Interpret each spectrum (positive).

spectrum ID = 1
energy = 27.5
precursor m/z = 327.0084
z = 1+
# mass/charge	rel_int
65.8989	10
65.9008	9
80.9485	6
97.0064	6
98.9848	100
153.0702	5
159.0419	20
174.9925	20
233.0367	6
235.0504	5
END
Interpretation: Ion formula probably C9H19Cl3O4P+. The spectrum may be mixed. Retention time: 106 s.

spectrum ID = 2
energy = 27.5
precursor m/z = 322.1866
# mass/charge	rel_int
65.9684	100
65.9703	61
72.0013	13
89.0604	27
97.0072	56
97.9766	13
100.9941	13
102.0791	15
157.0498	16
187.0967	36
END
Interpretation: Low-mass fragments fit 89.0604 C4H9O2+. Possible markers: 89.0604 (polyethylene glycol unit). No formula scored well. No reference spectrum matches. The spectrum may be mixed. Retention time: 97 s.

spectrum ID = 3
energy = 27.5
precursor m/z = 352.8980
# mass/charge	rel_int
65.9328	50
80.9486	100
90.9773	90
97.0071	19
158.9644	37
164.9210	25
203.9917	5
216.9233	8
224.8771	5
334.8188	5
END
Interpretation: Reads as inorganic or metal-containing ion. Retention time: 96 s.

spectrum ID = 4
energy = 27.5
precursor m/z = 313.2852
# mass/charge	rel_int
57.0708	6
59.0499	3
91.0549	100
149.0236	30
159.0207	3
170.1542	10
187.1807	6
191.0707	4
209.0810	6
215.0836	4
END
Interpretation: Ion formula probably C18H37N2O2+. The spectrum may be mixed. Retention time: 106 s.
Peak assignments: 187.1807 C10H23N2O+ | 170.1542 C10H20NO+ | 91.0549 C7H7+ | 57.0708 C4H9+

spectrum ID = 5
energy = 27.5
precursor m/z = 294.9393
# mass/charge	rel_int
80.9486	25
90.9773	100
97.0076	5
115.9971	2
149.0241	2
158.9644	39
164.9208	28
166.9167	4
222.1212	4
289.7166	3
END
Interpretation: Reads as inorganic or metal-containing ion. The spectrum may be mixed. Retention time: 105 s.

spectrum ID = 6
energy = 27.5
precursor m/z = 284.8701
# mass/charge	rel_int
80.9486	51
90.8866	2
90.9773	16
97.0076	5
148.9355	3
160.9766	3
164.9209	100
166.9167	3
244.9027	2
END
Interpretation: Reads as inorganic or metal-containing ion. The spectrum may be mixed. Retention time: 100 s.

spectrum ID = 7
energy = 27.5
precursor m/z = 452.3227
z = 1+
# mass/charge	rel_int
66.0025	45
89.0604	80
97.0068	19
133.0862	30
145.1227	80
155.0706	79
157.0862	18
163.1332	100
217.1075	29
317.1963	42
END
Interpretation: Likely Bis[2-(2-butoxyethoxy)ethyl] hexandioate, CCCCOCCOCCOC(=O)CCCCC(=O)OCCOCCOCCCC (C22H42O8, [M+NH4]+). Retention time: 101 s.
Peak assignments: 217.1075 C10H17O5+ | 163.1332 C8H19O3+ (piece *OCCOCCOCCCC) | 157.0862 C8H13O3+ | 155.0706 C8H11O3+ | 145.1227 C8H17O2+ (piece *CCOCCOCCCC) | 133.0862 C6H13O3+ | 89.0604 C4H9O2+
Chance of each structure for C22H42O8 [M+NH4]+: Bis[2-(2-butoxyethoxy)ethyl] hexandioate, CCCCOCCOCCOC(=O)CCCCC(=O)OCCOCCOCCCC, p=0.70 | none of these, p=0.30

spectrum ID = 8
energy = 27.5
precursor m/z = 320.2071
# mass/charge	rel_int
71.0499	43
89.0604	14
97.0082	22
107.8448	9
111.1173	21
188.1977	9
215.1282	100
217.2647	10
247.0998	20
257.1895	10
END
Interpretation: Likely Tributyrin (C4:0), CCCC(=O)OCC(COC(=O)CCC)OC(=O)CCC (C15H26O6, [M+NH4]+). This scan alone may not settle the call. The spectrum may be mixed. Retention time: 95 s.
Peak assignments: 215.1282 C11H19O4+ | 111.1173 C8H15+ | 89.0604 C4H9O2+ (piece *OC(=O)CCC) | 71.0499 C4H7O+ (piece *C(=O)CCC)
Chance of each structure for C15H26O6 [M+NH4]+: Tributyrin (C4:0), CCCC(=O)OCC(COC(=O)CCC)OC(=O)CCC, p=0.75 | 2,3-bis(2-methylpropanoyloxy)propyl 2-methylpropanoate, CC(C)C(=O)OCC(COC(=O)C(C)C)OC(=O)C(C)C, p=0.04 | none of these, p=0.21

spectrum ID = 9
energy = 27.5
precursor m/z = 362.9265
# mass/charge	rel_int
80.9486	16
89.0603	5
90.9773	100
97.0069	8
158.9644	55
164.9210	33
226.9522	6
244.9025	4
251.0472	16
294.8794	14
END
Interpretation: Reads as inorganic or metal-containing ion. Retention time: 99 s.

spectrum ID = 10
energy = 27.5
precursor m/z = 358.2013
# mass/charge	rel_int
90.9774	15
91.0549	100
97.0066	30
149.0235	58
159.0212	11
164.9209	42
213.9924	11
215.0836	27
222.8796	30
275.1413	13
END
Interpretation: Ion formula C21H28NO4+; adduct and structure open. This scan alone may not settle the call. Some main peaks are unassigned, so the spectrum may be mixed. Retention time: 112 s.

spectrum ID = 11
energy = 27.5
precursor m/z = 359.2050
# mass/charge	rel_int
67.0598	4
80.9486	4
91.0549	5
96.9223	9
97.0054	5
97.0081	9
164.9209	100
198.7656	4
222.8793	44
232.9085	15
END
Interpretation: Ion formula C21H28NO4+; adduct and structure open. The selected precursor is its M+1 isotope peak. Retention time: 109 s.

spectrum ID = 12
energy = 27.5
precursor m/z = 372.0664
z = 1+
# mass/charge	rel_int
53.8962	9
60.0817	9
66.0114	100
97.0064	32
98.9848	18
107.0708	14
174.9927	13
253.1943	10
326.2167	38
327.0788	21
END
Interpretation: Reads as inorganic or metal-containing ion. This scan alone may not settle the call. The spectrum may be mixed. Retention time: 101 s.

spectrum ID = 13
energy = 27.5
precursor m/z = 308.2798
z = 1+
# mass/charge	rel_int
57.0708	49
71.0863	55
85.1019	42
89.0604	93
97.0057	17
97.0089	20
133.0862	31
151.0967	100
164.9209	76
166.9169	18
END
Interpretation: Tentatively 2-[2-(2-decoxyethoxy)ethoxy]ethanol, CCCCCCCCCCOCCOCCOCCO or a related isomer (C16H34O4, [M+NH4]+). Likely class: Organooxygen compounds. Retention time: 108 s.
Peak assignments: 151.0967 C6H15O4+ | 85.1019 C6H13+ | 71.0863 C5H11+ | 57.0708 C4H9+
Chance of each structure for C16H34O4 [M+NH4]+: 2-[2-(2-decoxyethoxy)ethoxy]ethanol, CCCCCCCCCCOCCOCCOCCO, p=0.39 | 2-[2-(2-decan-2-yloxyethoxy)ethoxy]ethanol, CCCCCCCCC(C)OCCOCCOCCO, p=0.18 | none of these, p=0.43

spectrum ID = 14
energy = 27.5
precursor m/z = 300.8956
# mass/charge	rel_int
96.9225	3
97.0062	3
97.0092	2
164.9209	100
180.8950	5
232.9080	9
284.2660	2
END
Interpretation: Reads as inorganic or metal-containing ion. The spectrum may be mixed. Retention time: 100 s.

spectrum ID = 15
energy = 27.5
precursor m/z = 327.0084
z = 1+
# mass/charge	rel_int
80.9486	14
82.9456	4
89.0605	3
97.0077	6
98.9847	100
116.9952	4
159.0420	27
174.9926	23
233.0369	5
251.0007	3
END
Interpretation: Ion formula probably C9H19Cl3O4P+. The spectrum may be mixed. Retention time: 95 s.

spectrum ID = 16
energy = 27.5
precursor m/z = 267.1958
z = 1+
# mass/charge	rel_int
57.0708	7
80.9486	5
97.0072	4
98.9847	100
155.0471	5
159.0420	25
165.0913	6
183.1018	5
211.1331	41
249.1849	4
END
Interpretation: Ion formula probably C16H27O3+. Some main peaks are unassigned, so the spectrum may be mixed. The spectrum may be mixed. Retention time: 106 s.

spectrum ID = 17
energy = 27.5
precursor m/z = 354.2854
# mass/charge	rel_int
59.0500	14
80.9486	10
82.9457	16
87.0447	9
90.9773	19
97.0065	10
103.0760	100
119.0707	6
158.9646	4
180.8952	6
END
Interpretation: Ion C17H40NO6+, likely [M+NH4]+ of C17H36O6; structure open. Likely class: Organooxygen compounds. This scan alone may not settle the call. Retention time: 102 s.
Peak assignments: 119.0707 C5H11O3+ | 103.0760 C5H11O2+ | 87.0447 C4H7O2+ | 59.0500 C3H7O+
Chance of each structure for C17H36O6 [M+NH4]+: CCCCCCOCCOCCOCCOCCOCCOC, p=0.11 | none of these, p=0.89

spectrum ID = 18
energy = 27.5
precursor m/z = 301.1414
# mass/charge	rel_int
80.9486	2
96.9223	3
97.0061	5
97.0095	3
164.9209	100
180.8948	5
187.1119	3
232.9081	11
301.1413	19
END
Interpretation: Ion formula C16H22NaO4+; adduct and structure open. This ion alone may not settle the call. Some main peaks are unassigned, so the spectrum may be mixed. The spectrum may be mixed. Retention time: 107 s.

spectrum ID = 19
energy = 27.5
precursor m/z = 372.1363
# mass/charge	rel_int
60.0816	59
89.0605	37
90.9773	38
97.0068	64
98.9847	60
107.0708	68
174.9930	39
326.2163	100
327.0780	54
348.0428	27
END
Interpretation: Neutral losses: C2H7N to 327.0780. Low-mass fragments fit 107.0708 C4H11O3+. No formula scored well. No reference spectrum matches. The spectrum may be mixed. Retention time: 102 s.

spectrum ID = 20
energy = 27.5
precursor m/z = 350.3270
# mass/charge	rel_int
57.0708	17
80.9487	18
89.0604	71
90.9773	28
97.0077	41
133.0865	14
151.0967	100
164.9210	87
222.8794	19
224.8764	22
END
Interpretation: Ion formula C19H44NO4+; adduct and structure open. This scan alone may not settle the call. The spectrum may be mixed. Retention time: 103 s.

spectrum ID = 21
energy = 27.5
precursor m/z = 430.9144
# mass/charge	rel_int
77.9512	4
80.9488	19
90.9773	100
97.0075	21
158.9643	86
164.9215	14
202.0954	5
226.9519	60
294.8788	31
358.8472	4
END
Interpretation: Probably not a sample metabolite as such: salt cluster ion, C6H6O12Na7+. Retention time: 105 s.

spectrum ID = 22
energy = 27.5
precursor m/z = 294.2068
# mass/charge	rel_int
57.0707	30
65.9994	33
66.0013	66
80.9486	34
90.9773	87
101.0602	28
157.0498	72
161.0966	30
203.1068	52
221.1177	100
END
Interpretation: Ion formula C17H28NO3+; adduct and structure open. Some main peaks are unassigned, so the spectrum may be mixed. The spectrum may be mixed. Retention time: 102 s.

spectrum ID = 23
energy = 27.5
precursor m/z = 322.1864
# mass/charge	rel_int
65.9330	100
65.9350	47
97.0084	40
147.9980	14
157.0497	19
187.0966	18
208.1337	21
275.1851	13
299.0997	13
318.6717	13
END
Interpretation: No formula scored well. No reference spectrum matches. The spectrum may be mixed. Retention time: 107 s.

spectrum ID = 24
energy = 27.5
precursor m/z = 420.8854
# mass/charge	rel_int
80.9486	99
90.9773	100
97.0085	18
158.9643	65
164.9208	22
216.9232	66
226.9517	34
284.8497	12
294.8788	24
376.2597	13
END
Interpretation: Reads as inorganic or metal-containing ion. Retention time: 100 s.

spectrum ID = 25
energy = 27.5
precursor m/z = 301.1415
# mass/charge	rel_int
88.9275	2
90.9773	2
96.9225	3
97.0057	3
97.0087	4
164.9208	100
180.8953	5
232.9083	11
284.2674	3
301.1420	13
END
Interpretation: Ion formula C16H22NaO4+; adduct and structure open. This ion alone may not settle the call. Some main peaks are unassigned, so the spectrum may be mixed. The spectrum may be mixed. Retention time: 97 s.

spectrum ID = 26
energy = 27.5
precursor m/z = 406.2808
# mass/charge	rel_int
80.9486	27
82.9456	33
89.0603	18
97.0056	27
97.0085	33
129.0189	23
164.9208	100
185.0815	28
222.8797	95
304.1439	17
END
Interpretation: Ion formula probably C20H40NO7+. Some main peaks are unassigned, so the spectrum may be mixed. Retention time: 96 s.

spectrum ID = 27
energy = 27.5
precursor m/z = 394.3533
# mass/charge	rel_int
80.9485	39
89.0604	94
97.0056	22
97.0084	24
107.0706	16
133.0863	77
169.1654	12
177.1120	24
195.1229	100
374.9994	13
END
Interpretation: Ion C21H48NO5+, likely [M+NH4]+ of C21H44O5; structure open. Likely class: Organooxygen compounds. Retention time: 107 s.
Peak assignments: 195.1229 C8H19O5+ | 107.0706 C4H11O3+
Chance of each structure for C21H44O5 [M+NH4]+: 2-[2-[2-(2-tridecoxyethoxy)ethoxy]ethoxy]ethanol, CCCCCCCCCCCCCOCCOCCOCCOCCO, p=0.23 | CCCCCCCCCCCC(C)OCCOCCOCCOCCO (in silico), p=0.04 | none of these, p=0.73

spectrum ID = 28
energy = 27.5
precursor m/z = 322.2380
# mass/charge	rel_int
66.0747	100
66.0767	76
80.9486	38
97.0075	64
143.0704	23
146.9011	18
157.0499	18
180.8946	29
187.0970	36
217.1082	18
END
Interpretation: Ion formula probably C19H32NO3+. This scan alone may not settle the call. Some main peaks are unassigned, so the spectrum may be mixed. The spectrum may be mixed. Retention time: 103 s.

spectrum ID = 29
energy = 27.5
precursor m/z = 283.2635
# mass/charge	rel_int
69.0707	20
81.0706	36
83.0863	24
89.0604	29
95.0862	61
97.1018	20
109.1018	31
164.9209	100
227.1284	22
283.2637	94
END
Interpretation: Ion C18H35O2+, likely [M+H]+ of C18H34O2; structure open. The spectrum may be mixed. Retention time: 102 s.
Peak assignments: 283.2637 precursor | 109.1018 C8H13+ | 97.1018 C7H13+ | 95.0862 C7H11+ | 83.0863 C6H11+ | 81.0706 C6H9+ | 69.0707 C5H9+

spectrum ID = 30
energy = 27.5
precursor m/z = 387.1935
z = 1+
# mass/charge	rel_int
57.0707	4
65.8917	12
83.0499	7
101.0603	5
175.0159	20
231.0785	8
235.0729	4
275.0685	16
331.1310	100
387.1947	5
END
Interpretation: Neutral losses: C4H8 to 331.1310. Ranked ion formulas (unconfirmed): C19H32O6P+ (score 0.81, explains 61%). Top candidate: [M+H]+ of C19H31O6P. Assuming C19H32O6P+: fragment formulas: 331.1310 C15H24O6P+, 275.0685 C11H16O6P+, 235.0729 C9H16O5P+, 231.0785 C10H16O4P+, 175.0159 C6H8O4P+, 101.0603 C5H9O2+, 83.0499 C5H7O+. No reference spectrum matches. Retention time: 104 s.

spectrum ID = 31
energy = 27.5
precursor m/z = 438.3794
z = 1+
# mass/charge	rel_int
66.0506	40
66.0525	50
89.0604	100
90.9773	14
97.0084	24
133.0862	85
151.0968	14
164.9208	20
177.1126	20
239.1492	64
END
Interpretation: Ion C23H52NO6+, likely [M+NH4]+ of C23H48O6; structure open. Likely class: Organooxygen compounds. Retention time: 99 s.
Peak assignments: 239.1492 C10H23O6+ | 151.0968 C6H15O4+
Chance of each structure for C23H48O6 [M+NH4]+: 2-[2-[2-[2-(2-tridecoxyethoxy)ethoxy]ethoxy]ethoxy]ethanol, CCCCCCCCCCCCCOCCOCCOCCOCCOCCO, p=0.14 | CCCCCCCCCCCC(C)OCCOCCOCCOCCOCCO (in silico), p=0.08 | none of these, p=0.78

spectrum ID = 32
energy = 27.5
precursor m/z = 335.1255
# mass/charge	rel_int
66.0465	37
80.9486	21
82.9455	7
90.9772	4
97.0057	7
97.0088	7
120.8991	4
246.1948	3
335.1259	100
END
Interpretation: [M+Na]+ of C19H20O4; probably Benzyl butyl phthalate, CCCCOC(=O)c1ccccc1C(=O)OCc1ccccc1 or a near isomer. Likely class: Benzene and substituted derivatives. This ion alone may not settle the call. Retention time: 99 s.

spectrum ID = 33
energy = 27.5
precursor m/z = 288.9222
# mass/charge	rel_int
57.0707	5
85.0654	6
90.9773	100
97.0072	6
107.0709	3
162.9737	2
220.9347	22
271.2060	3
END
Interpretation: Reads as inorganic or metal-containing ion. This scan alone may not settle the call. The spectrum may be mixed. Retention time: 108 s.

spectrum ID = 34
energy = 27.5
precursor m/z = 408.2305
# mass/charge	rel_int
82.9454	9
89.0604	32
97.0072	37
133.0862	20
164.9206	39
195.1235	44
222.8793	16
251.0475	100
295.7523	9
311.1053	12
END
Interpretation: Low-mass fragments fit 133.0862 C6H13O3+, 89.0604 C4H9O2+. Possible markers: 133.0862 (polyethylene glycol unit), 89.0604 (polyethylene glycol unit). No formula scored well. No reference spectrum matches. Retention time: 104 s.

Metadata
Source: Homo sapiens
MS platform: Thermo Q Exactive Orbitrap
Material: Adipocyte spheroids
Time: day 6
Method: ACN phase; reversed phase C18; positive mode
Extract: ACN phase
Strain: TERT-hWA
Treatment: adipogenic differentiation cocktail
Dataset: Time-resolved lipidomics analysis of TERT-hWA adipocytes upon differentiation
